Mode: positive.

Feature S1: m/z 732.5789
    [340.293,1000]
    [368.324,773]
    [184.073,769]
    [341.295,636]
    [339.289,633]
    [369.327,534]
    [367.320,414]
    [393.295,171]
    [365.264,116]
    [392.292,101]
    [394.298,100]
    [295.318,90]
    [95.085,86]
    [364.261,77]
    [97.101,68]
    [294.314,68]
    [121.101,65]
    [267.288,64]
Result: Fragments with one fitting formula: 121.101 C9H13+, 97.101 C7H13+, 95.085 C7H11+. It comes off at 60.5 min.

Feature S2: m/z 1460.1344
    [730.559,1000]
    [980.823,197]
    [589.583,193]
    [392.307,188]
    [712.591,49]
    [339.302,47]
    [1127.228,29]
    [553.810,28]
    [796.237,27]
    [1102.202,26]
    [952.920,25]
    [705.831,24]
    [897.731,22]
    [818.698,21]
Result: Best ion formula, uncertain: C82H161N2O14P2+. This ion alone may not settle the call. Much of the strong signal is not assigned to this ion. It comes off at 60.6 min.

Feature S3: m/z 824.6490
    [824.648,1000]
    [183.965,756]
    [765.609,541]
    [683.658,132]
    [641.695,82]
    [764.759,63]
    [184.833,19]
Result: Likely the lipid PC O-40:4 (C48H90NO7P, [M+H]+). This scan alone may not settle the call. (p = 0.87). It comes off at 60.6 min.
Peaks:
- 183.965 C2H3NO7P+
- 641.695 C46H89+
- 683.658 C46H85NO2+•
- 824.648 C48H91NO7P+ (precursor)

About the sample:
Organism: Homo sapiens
MS platform: LTQ Orbitrap Velos
Time: 7 hours
Material: Calu-3 2B4 cells
Method: lipidomics, positive mode
Treatment: MERS-CoV expressing RFP infection
Title: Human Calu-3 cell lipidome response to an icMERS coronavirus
